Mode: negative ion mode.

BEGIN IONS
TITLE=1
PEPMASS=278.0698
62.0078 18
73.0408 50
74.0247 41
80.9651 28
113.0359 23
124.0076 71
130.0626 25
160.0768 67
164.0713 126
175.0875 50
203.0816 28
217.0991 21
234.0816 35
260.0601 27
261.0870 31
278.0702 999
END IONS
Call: Tentative formulas, best first: C10H16NO6S-, score 0.75. If right, neutral C10H17NO6S, [M-H]-. Under C10H16NO6S-: fragments: 164.0713 C9H10NO2-, 124.0076 C2H6NO3S-, 74.0247 C2H4NO2-. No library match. The spectrum may be mixed. RT = 3.0 min Collision energy 30.

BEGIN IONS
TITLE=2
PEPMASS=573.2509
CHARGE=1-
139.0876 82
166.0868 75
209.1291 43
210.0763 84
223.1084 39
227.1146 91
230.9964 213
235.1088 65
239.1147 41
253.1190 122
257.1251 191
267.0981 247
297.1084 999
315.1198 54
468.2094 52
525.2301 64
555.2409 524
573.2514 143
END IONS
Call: Neutral losses: H2O to 555.2409. Tentative composition C23H37N6O11-. Another ion of the same compound would help confirm this. RT = 3.1 min Collision energy 30.

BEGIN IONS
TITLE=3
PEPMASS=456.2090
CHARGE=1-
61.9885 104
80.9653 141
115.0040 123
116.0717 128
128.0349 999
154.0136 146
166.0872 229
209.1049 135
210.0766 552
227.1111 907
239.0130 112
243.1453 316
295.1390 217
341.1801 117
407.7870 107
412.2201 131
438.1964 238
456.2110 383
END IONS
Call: Neutral losses: CO2 to 412.2201. Formula: undetermined. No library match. RT = 3.1 min Collision energy 30.

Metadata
Source: Mus musculus
Instrument: Thermo Orbitrap Exploris 120
Study design: Young mice were gavaged with sodium fluoride at low or high dose or with saline for 8 weeks to test how fluoride affects the intestinal barrier and gut microbiota. Ileal contents were profiled by untargeted metabolomics to link metabolite changes to barrier and cytoskeleton effects.
Sample: treatment: saline control (gavage); extract: 80% methanol-water; dose: 0 mg/kg; strain: C57BL/6J; time: 8 weeks; material: ileal contents
Project: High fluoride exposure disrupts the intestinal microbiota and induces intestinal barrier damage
